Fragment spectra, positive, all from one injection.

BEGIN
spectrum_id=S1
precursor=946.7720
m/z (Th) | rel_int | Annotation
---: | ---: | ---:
277.216 | 3 | C18H29O2+
293.211 | 2 | C18H29O3+
339.291 | 2 | C21H39O3+
489.358 | 7 | C30H49O5+
491.374 | 6 | C30H51O5+
493.388 | 2 | 
517.425 | 2 | C33H57O4+
529.389 | 4 | C33H53O5+
531.406 | 4 | C33H55O5+
577.516 | 2 | C37H69O4+
599.502 | 1 | 
601.519 | 26 | C39H69O4+
603.532 | 2 | C39H71O4+
613.482 | 23 | C39H65O5+
615.498 | 19 | C39H67O5+
617.509 | 2 | 
629.476 | 7 | C39H65O6+
631.492 | 5 | C39H67O6+
647.488 | 3 | C39H67O7+
771.612 | 36 | C48H83O7+
781.633 | 2 | 
811.640 | 3 | 
877.725 | 6 | 
893.722 | 3 | C57H97O7+ (loss of 2 H2O + NH3)
895.738 | 22 | 
911.733 | 6 | C57H99O8+ (loss of H2O + NH3)
929.738 | 4 | C57H101O9+ (loss of NH3)
946.767 | 100 | C57H104NO9+ precursor
END
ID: Best ion formula, uncertain: C57H104NO9+. It comes off at 500 s.

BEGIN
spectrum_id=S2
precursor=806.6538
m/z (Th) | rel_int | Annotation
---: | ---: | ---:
465.357 | 2 | C28H49O5+
491.412 | 1 | C31H55O4+
493.429 | 4 | C31H57O4+
506.402 | 1 | 
507.369 | 15 | C30H51O6+
509.383 | 18 | C30H53O6+
515.409 | 1 | C33H55O4+
517.421 | 1 | 
519.413 | 1 | 
519.442 | 3 | C33H59O4+
521.456 | 2 | C33H61O4+
533.382 | 26 | C32H53O6+
535.402 | 3 | C32H55O6+
535.437 | 1 | 
543.446 | 1 | C35H59O4+
545.467 | 1 | 
547.475 | 3 | C35H63O4+
561.455 | 2 | C35H61O5+
571.469 | 2 | C37H63O4+
573.485 | 2 | C37H65O4+
575.504 | 18 | C37H67O4+
589.487 | 2 | C37H65O5+
603.534 | 6 | C39H71O4+
605.548 | 2 | C39H73O4+
753.630 | 2 | C45H85O8+ (loss of C3H3N)
771.650 | 16 | 
789.646 | 6 | 
806.654 | 100 | C48H88NO8+ precursor
END
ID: Best ion formula, uncertain: C48H88NO8+. This spectrum alone may not be enough to confirm it. Confidence 0.73. It comes off at 488 s.

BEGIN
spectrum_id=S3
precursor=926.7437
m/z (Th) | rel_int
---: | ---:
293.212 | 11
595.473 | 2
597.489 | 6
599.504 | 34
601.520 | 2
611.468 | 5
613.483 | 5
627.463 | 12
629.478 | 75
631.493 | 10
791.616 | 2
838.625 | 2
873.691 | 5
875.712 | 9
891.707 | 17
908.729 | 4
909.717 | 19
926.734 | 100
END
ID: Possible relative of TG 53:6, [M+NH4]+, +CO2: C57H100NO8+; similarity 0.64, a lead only. Neutral losses: NH3 to 909.717, H2O + NH3 to 891.707. It comes off at 500 s.

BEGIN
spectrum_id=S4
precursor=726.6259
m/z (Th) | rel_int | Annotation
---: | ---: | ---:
425.325 | 4 | C25H45O5+
453.358 | 85 | C27H49O5+
481.389 | 3 | 
551.505 | 40 | C35H67O4+
577.514 | 2 | 
726.622 | 100 | C43H84NO7+ precursor
END
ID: Best ion formula, uncertain: C43H84NO7+. It comes off at 488 s.

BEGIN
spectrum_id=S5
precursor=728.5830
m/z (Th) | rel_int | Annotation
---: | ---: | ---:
269.224 | 1 | 
337.283 | 1 | 
383.320 | 3 | 
407.316 | 9 | C25H43O4+
409.333 | 4 | C25H45O4+
429.302 | 1 | C27H41O4+
429.335 | 2 | C28H45O3+
431.322 | 2 | 
453.353 | 4 | 
454.361 | 13 | 
455.363 | 14 | 
467.408 | 1 | C29H55O4+
483.348 | 2 | C31H47O4+
523.473 | 5 | C33H63O4+
539.407 | 1 | C35H55O4+
545.452 | 1 | 
551.506 | 3 | C35H67O4+
552.515 | 5 | C38H66NO+
553.514 | 14 | 
623.486 | 1 | 
623.510 | 2 | 
693.558 | 2 | 
693.600 | 1 | 
710.615 | 1 | 
711.462 | 1 | 
711.575 | 9 | 
711.603 | 5 | 
728.593 | 100 | 
END
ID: Best ion formula, uncertain: C45H78NO6+. This scan alone may not settle the call. Confidence 0.62. It comes off at 486 s.

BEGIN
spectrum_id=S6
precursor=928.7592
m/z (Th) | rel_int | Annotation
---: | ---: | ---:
275.203 | 1 | 
277.217 | 2 | C18H29O2+
489.360 | 2 | C30H49O5+
491.372 | 4 | 
529.392 | 1 | 
531.404 | 4 | C33H55O5+
595.471 | 1 | 
599.503 | 14 | C39H67O4+
601.520 | 7 | C39H69O4+
611.469 | 10 | C39H63O5+
613.484 | 22 | C39H65O5+
615.497 | 6 | C39H67O5+
617.513 | 2 | C39H69O5+
627.459 | 1 | 
629.475 | 3 | C39H65O6+
630.483 | 1 | 
631.487 | 4 | 
753.610 | 1 | 
769.595 | 7 | C48H81O7+
771.615 | 3 | C48H83O7+
779.621 | 2 | 
793.629 | 3 | 
811.647 | 3 | C51H87O7+
875.714 | 13 | C57H95O6+ (loss of 2 H2O + NH3)
893.723 | 37 | C57H97O7+ (loss of H2O + NH3)
910.737 | 5 | 
911.733 | 10 | C57H99O8+ (loss of NH3)
928.757 | 100 | C57H102NO8+ precursor
END
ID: Best ion formula, uncertain: C57H102NO8+. It comes off at 492 s.

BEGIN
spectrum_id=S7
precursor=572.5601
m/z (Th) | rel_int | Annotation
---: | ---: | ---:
285.244 | 6 | C17H33O3+
313.274 | 82 | C19H37O3+
537.524 | 100 | C35H69O3+ (loss of H2O + NH3)
555.536 | 48 | C35H71O4+ (loss of NH3)
572.565 | 7 | C35H74NO4+ precursor
END
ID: Best ion formula, uncertain: C35H74NO4+. It comes off at 493 s.

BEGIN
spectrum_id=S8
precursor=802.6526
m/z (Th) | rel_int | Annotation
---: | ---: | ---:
263.237 | 1 | 
339.289 | 1 | 
479.373 | 2 | 
489.395 | 2 | 
493.422 | 1 | 
503.373 | 56 | C31H51O5+
504.380 | 1 | 
505.389 | 45 | C31H53O5+
528.382 | 2 | 
529.387 | 23 | C33H53O5+
531.405 | 7 | C33H55O5+
543.409 | 1 | 
557.414 | 1 | 
575.502 | 10 | C37H67O4+
576.508 | 2 | 
577.513 | 4 | 
601.517 | 18 | C39H69O4+
603.533 | 2 | 
742.569 | 2 | 
767.595 | 1 | 
767.625 | 5 | C49H83O6+ (loss of H2O + NH3)
785.627 | 62 | C49H85O7+ (loss of NH3)
802.654 | 100 | C49H88NO7+ precursor
END
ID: Best ion formula, uncertain: C49H88NO7+. This ion alone may not settle the call. Confidence 0.72. It comes off at 481 s.

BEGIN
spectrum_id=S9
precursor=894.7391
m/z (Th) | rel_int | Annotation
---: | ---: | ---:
277.216 | 1 | C18H29O2+
313.275 | 1 | C19H37O3+
439.343 | 2 | C26H47O5+
463.344 | 2 | C28H47O5+
465.356 | 3 | 
467.373 | 2 | C28H51O5+
491.375 | 2 | C30H51O5+
493.386 | 2 | C30H53O5+
503.372 | 1 | 
505.389 | 1 | C31H53O5+
549.488 | 29 | C35H65O4+
551.502 | 2 | C35H67O4+
561.451 | 4 | C35H61O5+
577.449 | 1 | 
587.467 | 13 | 
589.482 | 8 | C37H65O5+
603.463 | 4 | 
605.482 | 2 | C37H65O6+
615.496 | 5 | 
621.470 | 3 | C37H65O7+
631.494 | 1 | 
719.580 | 7 | C44H79O7+
760.627 | 1 | C43H86NO9+
825.698 | 2 | 
843.706 | 10 | 
859.701 | 4 | C53H95O8+ (loss of H2O + NH3)
877.711 | 2 | C53H97O9+ (loss of NH3)
894.737 | 100 | C53H100NO9+ precursor
END
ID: Best ion formula, uncertain: C53H100NO9+. This ion alone may not settle the call. Confidence 0.59. It comes off at 497 s.

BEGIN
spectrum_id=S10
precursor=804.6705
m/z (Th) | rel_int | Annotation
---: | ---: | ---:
277.215 | 5 | C18H29O2+
493.426 | 9 | C31H57O4+
505.389 | 100 | C31H53O5+
507.402 | 8 | C31H55O5+
519.437 | 3 | 
531.402 | 16 | C33H55O5+
533.421 | 7 | C33H57O5+
549.484 | 3 | 
559.433 | 5 | C35H59O5+
573.487 | 3 | 
575.500 | 4 | 
587.466 | 8 | C37H63O5+
589.482 | 4 | 
601.518 | 3 | 
603.531 | 13 | C39H71O4+
615.496 | 4 | C39H67O5+
769.634 | 4 | 
787.644 | 53 | C49H87O7+ (loss of NH3)
804.671 | 90 | C49H90NO7+ precursor
END
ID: Best ion formula, uncertain: C49H90NO7+. It comes off at 494 s.

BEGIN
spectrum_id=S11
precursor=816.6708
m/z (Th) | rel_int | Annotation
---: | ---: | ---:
207.138 | 4 | C13H19O2+
493.387 | 2 | 
517.389 | 45 | C32H53O5+
519.405 | 55 | C32H55O5+
543.405 | 67 | C34H55O5+
545.421 | 16 | C34H57O5+
549.487 | 3 | 
571.436 | 2 | 
575.503 | 47 | C37H67O4+
601.520 | 13 | C39H69O4+
627.541 | 3 | 
781.636 | 5 | C50H85O6+ (loss of H2O + NH3)
799.646 | 100 | C50H87O7+ (loss of NH3)
816.672 | 90 | C50H90NO7+ precursor
END
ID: Best ion formula, uncertain: C50H90NO7+. It comes off at 492 s.

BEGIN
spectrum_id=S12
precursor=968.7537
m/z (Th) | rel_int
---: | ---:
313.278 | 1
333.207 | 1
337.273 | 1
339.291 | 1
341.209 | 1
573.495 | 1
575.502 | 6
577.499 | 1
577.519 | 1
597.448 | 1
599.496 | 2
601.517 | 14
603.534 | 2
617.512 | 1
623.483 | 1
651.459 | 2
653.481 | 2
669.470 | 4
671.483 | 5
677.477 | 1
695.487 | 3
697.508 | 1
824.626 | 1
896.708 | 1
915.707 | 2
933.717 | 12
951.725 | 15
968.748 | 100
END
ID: Neutral losses: NH3 to 951.725, H2O + NH3 to 933.717. It comes off at 495 s.

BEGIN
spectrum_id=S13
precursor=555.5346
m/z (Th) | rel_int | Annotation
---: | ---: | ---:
71.088 | 2 | 
285.242 | 7 | C17H33O3+
313.274 | 86 | C19H37O3+
537.525 | 100 | C35H69O3+ (loss of H2O)
555.535 | 29 | C35H71O4+ precursor
END
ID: The ion is C35H71O4+. Class: Glycerolipids. This scan alone may not settle the call. Confidence 0.96. It comes off at 493 s.

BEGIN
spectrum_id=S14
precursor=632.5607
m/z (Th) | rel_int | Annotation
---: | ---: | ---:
203.181 | 3 | 
254.284 | 9 | C17H36N+
267.291 | 2 | 
269.227 | 5 | C20H29+
361.274 | 100 | C23H37O3+
614.613 | 6 | 
615.531 | 14 | C40H71O4+ (loss of NH3)
END
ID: Ion C40H74NO4+, likely [M+NH4]+ of C40H70O4; structure open. Class: Glycerolipids. Confidence 0.99. It comes off at 483 s.

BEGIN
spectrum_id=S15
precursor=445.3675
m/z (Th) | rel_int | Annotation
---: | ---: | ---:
55.056 | 2 | 
83.086 | 2 | C6H11+
95.091 | 2 | 
137.058 | 2 | 
139.075 | 10 | C8H11O2+
149.128 | 2 | 
151.076 | 4 | C9H11O2+
163.142 | 2 | 
165.048 | 3 | 
165.090 | 8 | C10H13O2+
193.086 | 2 | C11H13O3+
193.121 | 2 | C12H17O2+
203.101 | 2 | 
207.129 | 3 | 
231.133 | 1 | 
233.226 | 1 | C17H29+
289.281 | 2 | 
289.296 | 4 | 
307.297 | 13 | 
315.228 | 2 | 
389.305 | 2 | C25H41O3+ (loss of C4H8)
399.362 | 5 | C28H47O+ (loss of CH2O2)
403.359 | 5 | C27H47O2+ (loss of C2H2O)
417.370 | 6 | C28H49O2+ (loss of CO)
417.396 | 1 | 
427.359 | 12 | C29H47O2+ (loss of H2O)
428.376 | 6 | 
445.366 | 100 | C29H49O3+ precursor
END
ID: Best ion formula, uncertain: C29H49O3+. Confidence 0.84. It comes off at 493 s.
Possible structures for C29H48O3 [M+H]+ (probability): Schleicherastatin 5, CCC(CC(O)C(C)C1CCC2C3C(=O)C=C4CC(O)CCC4(C)C3CCC12C)C(C)C: 0.08; b-hydroxy-4b-methyl-5a-cholest-7-ene-4a-carboxylate, CC(C)CCCC(C)C1CCC2C3=CCC4C(C)(CCC(O)C4(C)C(=O)O)C3CCC21C: 0.08; none of these: 0.84

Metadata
Organism: Homo sapiens
This injection: time: 7 days; method: positive ion mode; material: white adipose tissue; dose: 1 uM
Project: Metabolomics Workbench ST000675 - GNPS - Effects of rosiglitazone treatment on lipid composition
